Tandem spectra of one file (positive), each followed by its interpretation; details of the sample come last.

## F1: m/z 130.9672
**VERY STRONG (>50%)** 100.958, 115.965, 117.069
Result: Reads as inorganic or metal-containing ion. This scan alone may not settle the call. The spectrum may be mixed. Retention time: 13.7 min. Energy setting: 15.

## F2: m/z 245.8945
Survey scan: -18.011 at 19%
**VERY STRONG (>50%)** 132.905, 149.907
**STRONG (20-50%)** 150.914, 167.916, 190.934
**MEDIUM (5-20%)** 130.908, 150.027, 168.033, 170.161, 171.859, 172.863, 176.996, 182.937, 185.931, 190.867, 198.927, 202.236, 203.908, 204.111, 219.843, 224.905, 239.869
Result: Reads as inorganic or metal-containing ion. This scan alone may not settle the call. Retention time: 14.4 min. Energy setting: 15.

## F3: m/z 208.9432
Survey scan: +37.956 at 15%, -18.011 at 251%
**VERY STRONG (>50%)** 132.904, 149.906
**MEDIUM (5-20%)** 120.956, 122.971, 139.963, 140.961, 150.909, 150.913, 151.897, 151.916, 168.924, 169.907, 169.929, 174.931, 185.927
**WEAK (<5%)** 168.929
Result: Reads as inorganic or metal-containing ion. Retention time: 14.3 min. Energy setting: 15.

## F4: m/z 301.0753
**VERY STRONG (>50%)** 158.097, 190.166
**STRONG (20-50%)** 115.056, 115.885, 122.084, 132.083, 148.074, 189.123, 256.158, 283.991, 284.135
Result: Tentative composition C18H15NaOP+. This ion alone may not settle the call. Some main peaks are unassigned, so the spectrum may be mixed. The spectrum may be mixed. Retention time: 13.1 min. Energy setting: 15.

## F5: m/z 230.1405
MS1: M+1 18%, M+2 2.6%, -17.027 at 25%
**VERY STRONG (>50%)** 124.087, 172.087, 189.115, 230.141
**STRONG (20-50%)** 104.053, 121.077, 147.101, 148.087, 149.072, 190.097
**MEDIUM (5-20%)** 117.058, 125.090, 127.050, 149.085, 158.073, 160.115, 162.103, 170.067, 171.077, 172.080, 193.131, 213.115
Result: Tentative composition C12H16N5+. This ion alone may not settle the call. Retention time: 13.3 min. Energy setting: 15.

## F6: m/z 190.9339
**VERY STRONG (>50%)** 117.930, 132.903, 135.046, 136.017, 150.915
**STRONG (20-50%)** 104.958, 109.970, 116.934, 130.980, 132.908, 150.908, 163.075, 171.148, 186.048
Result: Reads as inorganic or metal-containing ion. This scan alone may not settle the call. Retention time: 14.3 min. Energy setting: 15.

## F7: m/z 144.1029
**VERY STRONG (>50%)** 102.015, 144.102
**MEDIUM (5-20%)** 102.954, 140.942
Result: Tentative composition C7H14NO2+. This scan alone may not settle the call. The spectrum may be mixed. Retention time: 13.9 min. Energy setting: 15.

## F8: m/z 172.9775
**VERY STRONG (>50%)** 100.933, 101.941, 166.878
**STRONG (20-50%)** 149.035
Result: Reads as inorganic or metal-containing ion. This scan alone may not settle the call. The spectrum may be mixed. Retention time: 13.9 min. Energy setting: 15.

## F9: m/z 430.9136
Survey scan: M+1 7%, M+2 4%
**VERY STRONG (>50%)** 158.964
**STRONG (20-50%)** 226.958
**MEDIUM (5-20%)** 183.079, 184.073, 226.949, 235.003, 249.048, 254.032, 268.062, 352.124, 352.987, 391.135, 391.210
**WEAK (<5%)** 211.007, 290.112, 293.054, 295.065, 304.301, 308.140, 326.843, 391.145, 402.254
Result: Likely salt cluster ion: C6O6F9Na4+. This scan alone may not settle the call. Retention time: 13.3 min. Energy setting: 15.

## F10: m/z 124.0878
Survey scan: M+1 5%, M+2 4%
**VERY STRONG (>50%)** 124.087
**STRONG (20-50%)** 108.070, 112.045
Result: Tentative composition C6H10N3+. This scan alone may not settle the call. Retention time: 13.0 min. Energy setting: 15.

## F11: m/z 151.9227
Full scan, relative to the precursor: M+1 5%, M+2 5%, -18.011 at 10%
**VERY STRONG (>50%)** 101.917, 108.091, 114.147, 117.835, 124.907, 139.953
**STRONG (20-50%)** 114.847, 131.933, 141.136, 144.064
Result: Reads as inorganic or metal-containing ion. This scan alone may not settle the call. Retention time: 14.2 min. Energy setting: 15.

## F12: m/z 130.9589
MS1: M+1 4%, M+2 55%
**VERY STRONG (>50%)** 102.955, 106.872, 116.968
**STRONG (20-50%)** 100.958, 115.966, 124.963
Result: Reads as inorganic or metal-containing ion. This scan alone may not settle the call. Retention time: 13.5 min. Energy setting: 15.

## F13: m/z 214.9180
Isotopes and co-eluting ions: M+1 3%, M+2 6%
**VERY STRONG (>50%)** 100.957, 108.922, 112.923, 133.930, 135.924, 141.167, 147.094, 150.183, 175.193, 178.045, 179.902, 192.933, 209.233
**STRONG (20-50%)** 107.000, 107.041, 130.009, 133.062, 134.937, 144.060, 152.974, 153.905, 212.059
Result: Reads as inorganic or metal-containing ion. This scan alone may not settle the call. Retention time: 13.4 min. Energy setting: 15.

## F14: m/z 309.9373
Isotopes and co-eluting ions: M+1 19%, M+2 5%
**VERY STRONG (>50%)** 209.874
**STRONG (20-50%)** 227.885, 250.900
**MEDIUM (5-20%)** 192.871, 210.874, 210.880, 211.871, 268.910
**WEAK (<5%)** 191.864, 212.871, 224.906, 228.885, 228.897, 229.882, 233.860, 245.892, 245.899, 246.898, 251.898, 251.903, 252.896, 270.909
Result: Reads as inorganic or metal-containing ion. Retention time: 14.0 min. Energy setting: 15.

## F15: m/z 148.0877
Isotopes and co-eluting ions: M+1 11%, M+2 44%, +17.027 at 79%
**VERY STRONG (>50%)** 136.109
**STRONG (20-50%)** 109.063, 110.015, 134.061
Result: Tentative composition C8H10N3+. This scan alone may not settle the call. Some main peaks are unassigned, so the spectrum may be mixed. Retention time: 13.0 min. Energy setting: 15.

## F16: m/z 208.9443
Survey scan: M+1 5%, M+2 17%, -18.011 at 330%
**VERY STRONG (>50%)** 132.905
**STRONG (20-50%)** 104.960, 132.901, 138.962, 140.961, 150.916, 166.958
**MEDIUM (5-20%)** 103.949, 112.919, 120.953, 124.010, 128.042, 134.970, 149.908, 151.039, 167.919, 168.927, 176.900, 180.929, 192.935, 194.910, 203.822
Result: Reads as inorganic or metal-containing ion. This scan alone may not settle the call. Retention time: 13.7 min. Energy setting: 15.

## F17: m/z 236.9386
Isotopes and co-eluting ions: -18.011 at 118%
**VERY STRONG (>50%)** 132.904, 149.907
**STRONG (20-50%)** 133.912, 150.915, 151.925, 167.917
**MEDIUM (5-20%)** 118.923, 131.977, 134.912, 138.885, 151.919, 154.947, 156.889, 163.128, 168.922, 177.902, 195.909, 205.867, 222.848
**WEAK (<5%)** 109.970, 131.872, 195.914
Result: Reads as inorganic or metal-containing ion. Retention time: 13.9 min. Energy setting: 15.

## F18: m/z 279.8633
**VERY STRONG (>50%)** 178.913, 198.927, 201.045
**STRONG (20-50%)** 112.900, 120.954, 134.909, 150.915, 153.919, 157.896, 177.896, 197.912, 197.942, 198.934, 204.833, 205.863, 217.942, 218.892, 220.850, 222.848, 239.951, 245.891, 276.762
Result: Formula: undetermined. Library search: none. The spectrum may be mixed. Retention time: 14.3 min. Energy setting: 15.

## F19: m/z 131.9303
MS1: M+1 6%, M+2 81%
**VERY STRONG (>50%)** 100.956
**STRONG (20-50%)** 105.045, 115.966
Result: Reads as inorganic or metal-containing ion. This scan alone may not settle the call. Retention time: 13.5 min. Energy setting: 15.

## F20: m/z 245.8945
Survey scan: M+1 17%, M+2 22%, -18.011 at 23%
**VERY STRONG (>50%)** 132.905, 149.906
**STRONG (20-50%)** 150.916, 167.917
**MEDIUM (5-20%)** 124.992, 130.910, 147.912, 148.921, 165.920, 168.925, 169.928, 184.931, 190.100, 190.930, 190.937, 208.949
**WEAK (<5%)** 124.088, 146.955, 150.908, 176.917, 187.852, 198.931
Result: Reads as inorganic or metal-containing ion. Retention time: 13.7 min. Energy setting: 15.

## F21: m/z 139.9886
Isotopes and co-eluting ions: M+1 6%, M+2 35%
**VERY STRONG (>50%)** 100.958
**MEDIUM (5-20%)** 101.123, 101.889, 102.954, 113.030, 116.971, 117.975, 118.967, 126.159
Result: Reads as inorganic or metal-containing ion. Retention time: 13.4 min. Energy setting: 15.

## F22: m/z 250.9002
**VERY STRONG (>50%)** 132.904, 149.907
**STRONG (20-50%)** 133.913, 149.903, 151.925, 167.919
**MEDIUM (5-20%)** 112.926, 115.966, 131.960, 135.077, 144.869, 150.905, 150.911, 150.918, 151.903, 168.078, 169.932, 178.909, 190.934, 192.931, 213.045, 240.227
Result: Reads as inorganic or metal-containing ion. This scan alone may not settle the call. Retention time: 14.1 min. Energy setting: 15.

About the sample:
Instrument: Waters SYNAPT G2-S
